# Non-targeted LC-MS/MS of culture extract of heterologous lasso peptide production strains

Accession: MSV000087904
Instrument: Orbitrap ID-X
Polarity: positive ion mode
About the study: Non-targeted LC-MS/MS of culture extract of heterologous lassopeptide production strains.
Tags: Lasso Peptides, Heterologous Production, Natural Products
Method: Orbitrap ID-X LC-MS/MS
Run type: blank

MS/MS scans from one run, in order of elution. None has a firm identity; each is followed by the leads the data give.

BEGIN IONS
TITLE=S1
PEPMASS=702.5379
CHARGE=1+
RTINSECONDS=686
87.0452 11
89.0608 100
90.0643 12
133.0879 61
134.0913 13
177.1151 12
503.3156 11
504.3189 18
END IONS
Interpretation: Tentative composition C35H76NO12+.

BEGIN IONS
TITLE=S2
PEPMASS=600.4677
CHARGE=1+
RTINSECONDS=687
87.0440 6 C4H7O2+
89.0596 100 C4H9O2+
133.0859 65
177.1123 14
415.2544 34
END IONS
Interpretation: Likely Polidocanol, CCCCCCCCCCCCOCCOCCOCCOCCOCCOCCOCCOCCOCCO or a close isomer (C30H62O10, [M+NH4]+). Likely class: Organooxygen compounds. Confidence 0.86.
Ranked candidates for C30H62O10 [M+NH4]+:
- 0.86 Polidocanol, CCCCCCCCCCCCOCCOCCOCCOCCOCCOCCOCCOCCOCCO
- 0.14 not listed

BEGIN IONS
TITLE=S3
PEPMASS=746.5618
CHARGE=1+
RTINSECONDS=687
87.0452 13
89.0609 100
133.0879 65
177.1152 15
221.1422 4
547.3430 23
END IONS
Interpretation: Tentative composition C37H80NO13+.

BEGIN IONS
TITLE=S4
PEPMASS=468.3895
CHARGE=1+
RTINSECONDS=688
89.0596 100
133.0859 55
177.1123 12
195.1227 6 C8H19O5+
239.1490 5 C10H23O6+
283.1755 56 C12H27O7+ (C12H27N lost)
END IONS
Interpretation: C24H54NO7+; most likely C24H50O7 as [M+NH4]+. No structure assigned. Likely class: Organooxygen compounds. Confidence 0.84.
Ranked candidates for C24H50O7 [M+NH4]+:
- 0.38 Hexaethylene glycol monododecyl ether, CCCCCCCCCCCCOCCOCCOCCOCCOCCOCCO
- 0.05 CCCCCCCCCCC(C)OCCOCCOCCOCCOCCOCCO (in silico)
- 0.57 not listed

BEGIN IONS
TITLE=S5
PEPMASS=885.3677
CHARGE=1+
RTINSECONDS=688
91.0534 24 C7H7+
119.0846 100 C9H11+
377.0547 13 C14H19O8P2+
495.1317 5 C23H29O8P2+
531.1313 4 C26H29O8P2+
571.1641 16
611.1960 6
649.2108 24
689.2417 34 C38H43O8P2+ (C15H16 lost)
729.2737 9 C41H47O8P2+ (C12H12 lost)
767.2885 35
807.3200 24 C47H53O8P2+ (C6H6 lost)
885.3665 54 precursor
END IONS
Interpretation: [M+H]+ of C53H58O8P2; best candidate, uncertain: CC(C)(c1ccccc1)c1ccc(OP2(=O)OCC3(CO2)COP(=O)(Oc2ccc(C(C)(C)c4ccccc4)cc2C(C)(C)c2ccccc2)OC3)c(C(C)(C)c2ccccc2)c1. Confidence 0.70.
Ranked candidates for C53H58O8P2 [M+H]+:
- 0.70 CC(C)(c1ccccc1)c1ccc(OP2(=O)OCC3(CO2)COP(=O)(Oc2ccc(C(C)(C)c4ccccc4)cc2C(C)(C)c2ccccc2)OC3)c(C(C)(C)c2ccccc2)c1
- 0.30 not listed

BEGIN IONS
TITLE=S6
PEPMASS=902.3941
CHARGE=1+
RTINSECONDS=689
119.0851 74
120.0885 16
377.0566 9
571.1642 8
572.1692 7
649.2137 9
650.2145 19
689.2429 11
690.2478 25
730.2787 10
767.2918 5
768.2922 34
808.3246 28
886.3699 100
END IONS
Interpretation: Tentative composition C53H62NO8P2+. This ion alone may not settle the call.

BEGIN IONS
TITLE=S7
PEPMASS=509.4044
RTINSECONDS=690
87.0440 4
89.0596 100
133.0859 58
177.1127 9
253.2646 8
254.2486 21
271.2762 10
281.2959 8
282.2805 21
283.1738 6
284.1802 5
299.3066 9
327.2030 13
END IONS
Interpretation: Tentative formulas, best first: C27H57O8+ (score 0.14, explains 39%). Low-mass fragments fit 89.0596 C4H9O2+. Often a marker: 89.0596 (polyethylene glycol unit); isomers are possible.

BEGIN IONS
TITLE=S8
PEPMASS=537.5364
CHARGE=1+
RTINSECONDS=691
281.2957 34
282.2794 100 C18H36NO+
299.3061 33
537.5342 6 precursor
END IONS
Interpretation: [M+H]+ of C34H68N2O2; a weak lead is N-[2-(hexadecanoylamino)ethyl]hexadecanamide, CCCCCCCCCCCCCCCC(=O)NCCNC(=O)CCCCCCCCCCCCCCC or something close to it. Likely class: Fatty Acyls. Confidence 0.57.
Ranked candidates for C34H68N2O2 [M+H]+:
- 0.57 N-[2-(hexadecanoylamino)ethyl]hexadecanamide, CCCCCCCCCCCCCCCC(=O)NCCNC(=O)CCCCCCCCCCCCCCC
- 0.04 CCCCCCCCCCCCCCCCCC(=O)NCCNC(=O)CCCCCCCCCCCCC (in silico)
- 0.39 not listed

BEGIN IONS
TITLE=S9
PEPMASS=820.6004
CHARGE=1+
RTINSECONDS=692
89.0596 100 C4H9O2+
131.0703 7 C6H11O3+
133.0860 86
175.0973 6
177.1126 20
221.1392 5
283.1759 4
309.1934 4
353.2190 4
635.3875 29
820.5916 8 precursor
END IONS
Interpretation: Tentative composition C40H86NO15+. This spectrum alone may not be enough to confirm it. Confidence 0.68.
Ranked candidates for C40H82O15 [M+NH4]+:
- 0.30 CCCCCCCCCCCCOCCOCCOCCOCCOCCOCCOCCOCCOCCOCCOCCOCCOCCOCCO
- 0.70 not listed

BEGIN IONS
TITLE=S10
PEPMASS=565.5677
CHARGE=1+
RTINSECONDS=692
281.2954 34 C18H37N2+
282.2792 100 C18H36NO+
299.3058 32 C18H39N2O+
309.3263 34 C20H41N2+
310.3104 98 C20H40NO+
327.3367 30 C20H43N2O+
565.5635 12 precursor
END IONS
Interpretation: Likely N-[2-(hexadecanoylamino)ethyl]octadecanamide, CCCCCCCCCCCCCCCCCC(=O)NCCNC(=O)CCCCCCCCCCCCCCC or a close isomer (C36H72N2O2, [M+H]+). Confidence 0.73.
Ranked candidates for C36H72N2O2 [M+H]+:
- 0.73 N-[2-(hexadecanoylamino)ethyl]octadecanamide, CCCCCCCCCCCCCCCCCC(=O)NCCNC(=O)CCCCCCCCCCCCCCC
- 0.27 not listed

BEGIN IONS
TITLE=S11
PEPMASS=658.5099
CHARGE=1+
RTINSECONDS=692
87.0440 9 C4H7O2+
89.0596 100 C4H9O2+
90.0630 14
133.0859 60
134.0894 13
177.1123 12
459.2804 13 C20H43O11+ (C13H29N lost)
460.2841 20
END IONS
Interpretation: C33H72NO11+; most likely C33H68O11 as [M+NH4]+. No structure assigned. Confidence 0.75.
Ranked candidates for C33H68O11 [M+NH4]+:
- 0.21 CCCCCCCCCCCC(C)OCCOCCOCCOCCOCCOCCOCCOCCOCCOCCO
- 0.17 C13-Alcohol-10-ethoxylate, CCCCCCCCCCCCCOCCOCCOCCOCCOCCOCCOCCOCCOCCOCCO
- 0.62 not listed

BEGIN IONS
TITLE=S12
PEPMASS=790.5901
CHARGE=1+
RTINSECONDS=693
87.0442 15 C4H7O2+
89.0598 100 C4H9O2+
90.0632 10
95.0856 28 C7H11+
97.1013 16 C7H13+
107.0857 10 C8H11+
109.1013 25 C8H13+
111.1170 8 C8H15+
119.0858 6 C9H11+
121.1013 12 C9H13+
123.1170 15 C9H15+
131.0704 5 C6H11O3+
133.0861 79
134.0895 13
135.1169 9 C10H15+
137.1327 6 C10H17+
147.1170 7 C11H15+
149.1328 17 C11H17+
161.1327 7 C12H17+
163.1484 9 C12H19+
177.1125 17
187.0757 63 C12H11O2+
221.1390 7
225.0914 43 C15H13O2+
227.1069 10 C15H15O2+
251.1071 24 C17H15O2+
591.3568 11 C26H55O14+ (C13H29N lost)
592.3611 24
END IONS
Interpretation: C39H84NO14+; most likely C39H80O14 as [M+NH4]+. No structure assigned. This scan alone may not settle the call. Confidence 0.72.
Ranked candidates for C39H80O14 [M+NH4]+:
- 0.22 CCCCCCCCCCCCCOCCOCCOCCOCCOCCOCCOCCOCCOCCOCCOCCOCCOCCO
- 0.03 CCCCCCCCCCCC(C)OCCOCCOCCOCCOCCOCCOCCOCCOCCOCCOCCOCCOCCO (in silico)
- 0.03 CC(C)CCCCCCCCCCOCCOCCOCCOCCOCCOCCOCCOCCOCCOCCOCCOCCOCCO
- 0.72 not listed

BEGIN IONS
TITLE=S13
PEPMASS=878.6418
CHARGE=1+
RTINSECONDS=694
117.0909 4 C6H13O2+
131.0703 6 C6H11O3+
133.0860 100
175.0967 4 C8H15O4+
177.1125 22
221.1393 6
353.2151 4
679.4142 32
878.6459 17 precursor
END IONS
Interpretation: Tentative composition C43H92NO16+. Confidence 0.61.
Ranked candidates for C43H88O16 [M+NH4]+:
- 0.32 CCCCCCCCCCCCCOCCOCCOCCOCCOCCOCCOCCOCCOCCOCCOCCOCCOCCOCCOCCO
- 0.68 not listed

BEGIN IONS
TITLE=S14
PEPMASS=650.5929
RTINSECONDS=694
85.1011 10 C6H13+
87.0438 9 C4H7O2+
89.0596 100
113.0707 6
117.0910 22 C6H13O2+
133.0860 44
151.0967 8 C6H15O4+
177.1125 13
195.1232 9 C8H19O5+
283.1765 26
END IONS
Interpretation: Tentative composition C37H80NO7+. Confidence 0.57.
Ranked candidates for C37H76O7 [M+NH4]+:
- 0.21 CCCCCCCCCCCCCCCCCCCCCCCCCOCCOCCOCCOCCOCCOCCO (in silico)
- 0.79 not listed

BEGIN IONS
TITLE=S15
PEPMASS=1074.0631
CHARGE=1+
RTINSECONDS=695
281.2954 42 C18H37N2+
282.2792 100 C18H36NO+
299.3059 43 C18H39N2O+
537.5346 64
END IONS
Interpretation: Tentative composition C68H137N4O4+. Confidence 0.84.

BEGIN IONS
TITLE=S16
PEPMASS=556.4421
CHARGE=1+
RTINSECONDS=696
87.0439 5 C4H7O2+
89.0596 100 C4H9O2+
133.0858 63
177.1120 13
327.2008 4 C14H31O8+
371.2272 42 C16H35O9+ (C12H27N lost)
END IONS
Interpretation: Likely Octaethylene glycol monododecyl ether, CCCCCCCCCCCCOCCOCCOCCOCCOCCOCCOCCOCCO or a close isomer (C28H58O9, [M+NH4]+). Likely class: Organooxygen compounds. Confidence 0.75.
Ranked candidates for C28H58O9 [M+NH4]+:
- 0.75 Octaethylene glycol monododecyl ether, CCCCCCCCCCCCOCCOCCOCCOCCOCCOCCOCCOCCO
- 0.25 not listed

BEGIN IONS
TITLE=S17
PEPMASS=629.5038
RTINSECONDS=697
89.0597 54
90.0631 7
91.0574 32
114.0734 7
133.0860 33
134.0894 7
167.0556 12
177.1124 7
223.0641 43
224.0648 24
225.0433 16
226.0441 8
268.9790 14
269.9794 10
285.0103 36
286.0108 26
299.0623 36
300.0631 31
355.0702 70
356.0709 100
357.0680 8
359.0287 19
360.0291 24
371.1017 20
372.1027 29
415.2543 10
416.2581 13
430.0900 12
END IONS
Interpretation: The ion is C32H70NO10+. The selected precursor is its M+1 isotope peak.

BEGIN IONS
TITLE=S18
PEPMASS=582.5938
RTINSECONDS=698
281.2952 42 C18H37N2+
282.2790 100 C18H36NO+
299.3058 44 C18H39N2O+
537.5345 24 C34H69N2O2+ (C2H7N lost)
END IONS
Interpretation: [M+NH4]+ of C36H72N2O2; a weak lead is N-[2-(hexadecanoylamino)ethyl]octadecanamide, CCCCCCCCCCCCCCCCCC(=O)NCCNC(=O)CCCCCCCCCCCCCCC or something close to it. Confidence 0.65.
Ranked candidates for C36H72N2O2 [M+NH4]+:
- 0.65 N-[2-(hexadecanoylamino)ethyl]octadecanamide, CCCCCCCCCCCCCCCCCC(=O)NCCNC(=O)CCCCCCCCCCCCCCC
- 0.35 not listed

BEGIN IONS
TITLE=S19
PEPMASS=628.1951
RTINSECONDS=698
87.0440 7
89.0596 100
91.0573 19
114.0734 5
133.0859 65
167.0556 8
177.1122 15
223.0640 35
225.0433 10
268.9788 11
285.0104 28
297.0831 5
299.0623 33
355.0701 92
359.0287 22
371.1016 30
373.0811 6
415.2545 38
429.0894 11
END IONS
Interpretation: Reads as siloxane background ion. This scan alone may not settle the call. Confidence 0.93.
